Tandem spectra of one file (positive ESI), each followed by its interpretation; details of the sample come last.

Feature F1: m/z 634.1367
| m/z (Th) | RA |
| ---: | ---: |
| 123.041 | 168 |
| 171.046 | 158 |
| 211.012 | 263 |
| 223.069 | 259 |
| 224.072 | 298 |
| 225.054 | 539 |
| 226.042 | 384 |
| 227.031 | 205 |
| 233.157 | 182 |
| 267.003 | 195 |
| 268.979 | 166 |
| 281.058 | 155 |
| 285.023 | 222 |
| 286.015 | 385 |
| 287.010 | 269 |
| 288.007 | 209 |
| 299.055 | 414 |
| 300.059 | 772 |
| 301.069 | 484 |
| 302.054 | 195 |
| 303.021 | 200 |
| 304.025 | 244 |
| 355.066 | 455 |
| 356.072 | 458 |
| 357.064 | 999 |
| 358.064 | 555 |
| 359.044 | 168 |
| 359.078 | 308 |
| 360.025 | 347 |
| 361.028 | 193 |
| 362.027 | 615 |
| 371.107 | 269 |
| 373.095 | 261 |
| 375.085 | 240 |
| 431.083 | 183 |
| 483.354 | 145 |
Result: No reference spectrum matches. Tentative formulas, best first: C28H28NO16+ (100% of fragment height). Eluted at 747 s.

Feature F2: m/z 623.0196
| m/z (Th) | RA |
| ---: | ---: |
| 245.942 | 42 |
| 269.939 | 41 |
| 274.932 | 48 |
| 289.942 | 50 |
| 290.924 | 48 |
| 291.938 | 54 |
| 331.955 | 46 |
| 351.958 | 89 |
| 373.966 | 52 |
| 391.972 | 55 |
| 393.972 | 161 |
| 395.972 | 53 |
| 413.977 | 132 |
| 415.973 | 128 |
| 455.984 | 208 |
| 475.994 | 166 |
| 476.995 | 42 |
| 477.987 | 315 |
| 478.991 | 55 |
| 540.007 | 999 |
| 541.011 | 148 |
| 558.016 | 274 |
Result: Likely inorganic or metal-containing ion. Eluted at 700 s.

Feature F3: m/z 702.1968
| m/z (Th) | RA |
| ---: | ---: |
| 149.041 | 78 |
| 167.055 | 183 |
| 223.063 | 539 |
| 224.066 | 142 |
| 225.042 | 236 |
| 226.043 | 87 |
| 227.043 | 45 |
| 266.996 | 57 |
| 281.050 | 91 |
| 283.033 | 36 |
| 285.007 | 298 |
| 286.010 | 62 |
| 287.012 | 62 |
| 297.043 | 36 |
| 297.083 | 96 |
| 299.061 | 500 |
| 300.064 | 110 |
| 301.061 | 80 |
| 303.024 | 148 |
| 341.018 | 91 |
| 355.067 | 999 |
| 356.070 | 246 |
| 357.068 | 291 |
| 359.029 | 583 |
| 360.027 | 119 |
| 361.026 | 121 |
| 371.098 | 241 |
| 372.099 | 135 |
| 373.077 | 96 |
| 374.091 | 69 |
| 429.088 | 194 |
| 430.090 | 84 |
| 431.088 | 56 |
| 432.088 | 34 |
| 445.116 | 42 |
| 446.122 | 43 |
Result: Likely siloxane background ion. Eluted at 771 s.

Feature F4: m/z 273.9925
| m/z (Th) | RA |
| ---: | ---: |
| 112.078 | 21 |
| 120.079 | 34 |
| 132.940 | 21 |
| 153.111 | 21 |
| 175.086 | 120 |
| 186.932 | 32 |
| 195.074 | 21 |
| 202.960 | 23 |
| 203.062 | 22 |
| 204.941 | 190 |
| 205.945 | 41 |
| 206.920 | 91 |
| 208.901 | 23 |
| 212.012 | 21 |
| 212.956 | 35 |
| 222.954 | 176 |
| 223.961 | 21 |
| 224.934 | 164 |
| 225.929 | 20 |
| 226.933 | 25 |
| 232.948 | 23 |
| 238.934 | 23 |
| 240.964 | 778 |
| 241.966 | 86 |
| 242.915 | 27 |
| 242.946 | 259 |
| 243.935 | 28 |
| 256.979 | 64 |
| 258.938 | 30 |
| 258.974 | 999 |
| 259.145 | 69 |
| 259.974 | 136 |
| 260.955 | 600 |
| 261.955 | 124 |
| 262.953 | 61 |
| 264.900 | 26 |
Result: Likely inorganic or metal-containing ion. Eluted at 470 s.

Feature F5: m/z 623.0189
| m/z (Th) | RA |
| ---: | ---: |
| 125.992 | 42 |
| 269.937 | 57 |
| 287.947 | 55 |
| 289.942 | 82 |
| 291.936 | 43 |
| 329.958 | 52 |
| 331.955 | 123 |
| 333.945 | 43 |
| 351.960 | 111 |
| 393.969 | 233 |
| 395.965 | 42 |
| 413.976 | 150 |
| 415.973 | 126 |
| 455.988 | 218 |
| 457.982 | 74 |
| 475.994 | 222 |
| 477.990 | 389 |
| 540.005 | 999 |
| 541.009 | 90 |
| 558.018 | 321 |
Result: Likely inorganic or metal-containing ion. Eluted at 352 s.

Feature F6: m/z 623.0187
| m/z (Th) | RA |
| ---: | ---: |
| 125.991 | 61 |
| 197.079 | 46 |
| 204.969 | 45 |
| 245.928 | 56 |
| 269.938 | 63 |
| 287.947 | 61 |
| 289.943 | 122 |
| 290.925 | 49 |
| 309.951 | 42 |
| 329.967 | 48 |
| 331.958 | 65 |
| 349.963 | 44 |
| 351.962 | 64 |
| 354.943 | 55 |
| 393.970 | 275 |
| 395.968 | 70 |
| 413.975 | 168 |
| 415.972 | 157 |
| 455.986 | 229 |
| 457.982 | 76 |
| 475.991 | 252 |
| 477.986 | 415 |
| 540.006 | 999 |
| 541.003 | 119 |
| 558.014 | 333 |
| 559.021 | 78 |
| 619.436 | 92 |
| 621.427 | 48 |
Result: Likely inorganic or metal-containing ion. Eluted at 729 s.

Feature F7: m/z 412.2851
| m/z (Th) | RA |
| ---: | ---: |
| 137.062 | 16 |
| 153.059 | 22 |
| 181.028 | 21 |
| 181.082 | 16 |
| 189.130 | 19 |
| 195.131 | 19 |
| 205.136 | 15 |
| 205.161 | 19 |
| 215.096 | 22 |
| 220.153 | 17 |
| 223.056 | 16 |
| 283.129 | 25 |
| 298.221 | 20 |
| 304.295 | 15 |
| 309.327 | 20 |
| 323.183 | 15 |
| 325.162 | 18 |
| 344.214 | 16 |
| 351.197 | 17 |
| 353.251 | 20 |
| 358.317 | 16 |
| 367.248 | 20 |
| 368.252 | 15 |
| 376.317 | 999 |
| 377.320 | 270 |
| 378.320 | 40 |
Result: Best ion formula, uncertain: C24H39NNaO3+. This ion alone may not settle the call. Much of the strong signal is not assigned to this ion. Eluted at 739 s.

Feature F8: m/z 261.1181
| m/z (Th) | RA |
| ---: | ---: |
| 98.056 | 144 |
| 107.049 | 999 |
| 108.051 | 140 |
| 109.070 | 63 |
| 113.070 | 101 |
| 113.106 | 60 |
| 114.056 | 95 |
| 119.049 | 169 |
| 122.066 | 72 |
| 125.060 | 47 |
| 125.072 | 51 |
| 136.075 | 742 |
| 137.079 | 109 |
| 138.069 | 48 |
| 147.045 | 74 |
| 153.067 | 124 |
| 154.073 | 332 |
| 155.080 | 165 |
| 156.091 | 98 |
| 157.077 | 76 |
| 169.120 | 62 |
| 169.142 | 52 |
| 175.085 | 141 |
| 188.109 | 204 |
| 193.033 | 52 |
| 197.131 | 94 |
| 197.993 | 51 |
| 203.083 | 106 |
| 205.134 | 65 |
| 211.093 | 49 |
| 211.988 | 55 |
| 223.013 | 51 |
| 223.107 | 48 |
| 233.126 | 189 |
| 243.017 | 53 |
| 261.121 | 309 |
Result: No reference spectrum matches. No formula scored well. By mass alone: 114.056 C5H8NO2+, 113.106 C6H13N2+. Eluted at 497 s.

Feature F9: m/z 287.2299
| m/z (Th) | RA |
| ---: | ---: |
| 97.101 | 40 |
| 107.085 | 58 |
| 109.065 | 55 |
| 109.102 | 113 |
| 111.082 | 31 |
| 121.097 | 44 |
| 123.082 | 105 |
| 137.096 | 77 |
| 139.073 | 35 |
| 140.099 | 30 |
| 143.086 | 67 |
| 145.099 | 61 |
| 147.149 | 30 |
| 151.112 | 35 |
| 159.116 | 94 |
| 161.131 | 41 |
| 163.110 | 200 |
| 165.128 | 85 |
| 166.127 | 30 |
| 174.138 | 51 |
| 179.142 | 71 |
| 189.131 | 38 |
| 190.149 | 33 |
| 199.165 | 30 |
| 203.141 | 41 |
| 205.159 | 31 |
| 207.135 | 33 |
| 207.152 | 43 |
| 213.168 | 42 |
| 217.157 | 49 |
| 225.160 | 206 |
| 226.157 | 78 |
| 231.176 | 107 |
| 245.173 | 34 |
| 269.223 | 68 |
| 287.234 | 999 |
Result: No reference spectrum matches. Tentative formulas, best first: C15H31N2O3+ (74% of fragment height). Top candidate: [M+H]+ of C15H30N2O3. Assuming C15H31N2O3+: fragment formulas: 269.223 C15H29N2O2+, 225.160 C12H21N2O2+, 217.157 C10H21N2O3+, 205.159 C14H21O+, 203.141 C9H19N2O3+, 179.142 C12H19O+, 161.131 C12H17+, 159.116 C12H15+, 151.112 C10H15O+, 147.149 C7H19N2O+, 145.099 C6H13N2O2+, 143.086 C11H11+, 137.096 C9H13O+, 123.082 C8H11O+, 121.097 C4H13N2O2+, 111.082 C7H11O+, 109.102 C8H13+, 109.065 C7H9O+, 107.085 C8H11+, 97.101 C7H13+. Eluted at 743 s.

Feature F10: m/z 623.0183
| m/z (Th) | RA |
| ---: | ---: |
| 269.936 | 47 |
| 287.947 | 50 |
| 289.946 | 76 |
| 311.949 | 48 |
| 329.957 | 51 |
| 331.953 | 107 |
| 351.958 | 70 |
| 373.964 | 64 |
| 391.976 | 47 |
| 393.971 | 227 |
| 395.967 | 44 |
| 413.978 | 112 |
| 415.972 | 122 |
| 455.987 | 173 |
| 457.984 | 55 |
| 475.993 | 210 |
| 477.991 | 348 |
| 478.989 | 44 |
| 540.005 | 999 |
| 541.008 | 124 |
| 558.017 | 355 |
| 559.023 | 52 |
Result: Likely inorganic or metal-containing ion. Eluted at 65 s.

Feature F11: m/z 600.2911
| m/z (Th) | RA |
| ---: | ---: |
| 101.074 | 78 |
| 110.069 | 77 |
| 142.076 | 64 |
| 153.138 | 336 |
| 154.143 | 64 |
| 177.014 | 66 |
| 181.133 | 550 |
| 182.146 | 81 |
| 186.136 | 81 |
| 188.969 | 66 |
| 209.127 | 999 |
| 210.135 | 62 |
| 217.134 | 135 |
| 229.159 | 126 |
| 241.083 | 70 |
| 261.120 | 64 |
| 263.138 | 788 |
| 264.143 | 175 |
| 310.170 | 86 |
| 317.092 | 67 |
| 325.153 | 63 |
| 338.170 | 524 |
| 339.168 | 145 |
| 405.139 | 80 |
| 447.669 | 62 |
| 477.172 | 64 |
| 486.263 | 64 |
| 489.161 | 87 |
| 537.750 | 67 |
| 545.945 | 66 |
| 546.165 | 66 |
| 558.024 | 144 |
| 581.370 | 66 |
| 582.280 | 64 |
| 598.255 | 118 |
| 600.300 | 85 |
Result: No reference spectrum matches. Tentative formulas, best first: C31H42N3O9+ (76% of fragment height). Eluted at 516 s.

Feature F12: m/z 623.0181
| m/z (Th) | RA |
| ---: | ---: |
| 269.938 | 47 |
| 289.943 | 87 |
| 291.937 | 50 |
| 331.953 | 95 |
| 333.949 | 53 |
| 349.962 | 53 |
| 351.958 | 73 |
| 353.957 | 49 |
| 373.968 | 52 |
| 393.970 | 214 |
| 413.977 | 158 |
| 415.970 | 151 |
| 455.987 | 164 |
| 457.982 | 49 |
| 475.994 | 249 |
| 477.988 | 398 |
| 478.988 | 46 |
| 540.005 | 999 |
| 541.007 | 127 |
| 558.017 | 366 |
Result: Likely inorganic or metal-containing ion. Eluted at 604 s.

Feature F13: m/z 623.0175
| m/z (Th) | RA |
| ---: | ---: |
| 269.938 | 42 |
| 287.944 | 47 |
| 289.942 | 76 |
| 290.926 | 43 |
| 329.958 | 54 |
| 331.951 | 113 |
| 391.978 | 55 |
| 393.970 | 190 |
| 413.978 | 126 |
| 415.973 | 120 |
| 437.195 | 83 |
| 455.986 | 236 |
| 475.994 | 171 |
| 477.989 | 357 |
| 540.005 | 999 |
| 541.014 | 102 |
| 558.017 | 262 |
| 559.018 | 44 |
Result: Likely inorganic or metal-containing ion. Eluted at 634 s.

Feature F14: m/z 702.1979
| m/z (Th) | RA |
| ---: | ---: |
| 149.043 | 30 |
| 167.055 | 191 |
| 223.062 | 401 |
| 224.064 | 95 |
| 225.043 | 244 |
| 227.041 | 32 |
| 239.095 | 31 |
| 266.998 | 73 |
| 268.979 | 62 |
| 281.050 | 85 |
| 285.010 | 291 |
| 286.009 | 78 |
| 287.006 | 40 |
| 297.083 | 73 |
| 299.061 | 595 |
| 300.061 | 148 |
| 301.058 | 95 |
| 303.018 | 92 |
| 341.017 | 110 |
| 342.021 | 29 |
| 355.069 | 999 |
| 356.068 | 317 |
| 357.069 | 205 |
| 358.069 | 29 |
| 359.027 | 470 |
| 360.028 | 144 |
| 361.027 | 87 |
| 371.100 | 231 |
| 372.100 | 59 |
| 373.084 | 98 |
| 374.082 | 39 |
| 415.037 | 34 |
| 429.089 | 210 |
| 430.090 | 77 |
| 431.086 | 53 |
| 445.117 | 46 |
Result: Likely siloxane background ion. Eluted at 773 s.

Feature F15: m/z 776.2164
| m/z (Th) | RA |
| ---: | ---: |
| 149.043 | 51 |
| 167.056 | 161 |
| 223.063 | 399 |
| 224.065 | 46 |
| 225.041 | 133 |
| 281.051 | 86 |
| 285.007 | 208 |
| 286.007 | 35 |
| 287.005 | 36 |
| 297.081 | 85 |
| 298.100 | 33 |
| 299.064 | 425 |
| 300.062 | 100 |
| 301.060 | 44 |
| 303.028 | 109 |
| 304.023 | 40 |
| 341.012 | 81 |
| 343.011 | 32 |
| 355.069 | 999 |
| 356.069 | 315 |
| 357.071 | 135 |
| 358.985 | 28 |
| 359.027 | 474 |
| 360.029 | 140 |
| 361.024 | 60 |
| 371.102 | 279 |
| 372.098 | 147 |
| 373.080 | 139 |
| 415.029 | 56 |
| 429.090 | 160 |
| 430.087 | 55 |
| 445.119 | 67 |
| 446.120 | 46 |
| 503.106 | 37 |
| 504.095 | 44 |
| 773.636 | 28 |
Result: Likely siloxane background ion. Eluted at 760 s.

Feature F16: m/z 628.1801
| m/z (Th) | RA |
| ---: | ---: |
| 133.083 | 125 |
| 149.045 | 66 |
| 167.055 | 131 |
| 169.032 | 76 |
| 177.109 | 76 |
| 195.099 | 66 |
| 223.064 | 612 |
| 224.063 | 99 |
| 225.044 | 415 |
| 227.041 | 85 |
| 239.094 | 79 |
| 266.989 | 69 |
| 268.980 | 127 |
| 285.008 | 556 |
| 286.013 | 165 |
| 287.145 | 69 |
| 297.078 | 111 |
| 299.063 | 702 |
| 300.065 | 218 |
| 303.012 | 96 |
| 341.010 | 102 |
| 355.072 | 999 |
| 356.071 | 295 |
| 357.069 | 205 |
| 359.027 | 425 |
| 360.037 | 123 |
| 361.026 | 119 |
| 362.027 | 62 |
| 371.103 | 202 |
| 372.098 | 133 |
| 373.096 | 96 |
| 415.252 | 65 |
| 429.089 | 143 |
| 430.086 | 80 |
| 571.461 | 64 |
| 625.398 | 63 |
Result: Likely siloxane background ion. Eluted at 743 s.

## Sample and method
Organism listed for the study: Colostethus panamansis
Acquired on: maXis
Setting: dorsal skin
Medium: R2A broth
Extract: ethyl acetate
Project: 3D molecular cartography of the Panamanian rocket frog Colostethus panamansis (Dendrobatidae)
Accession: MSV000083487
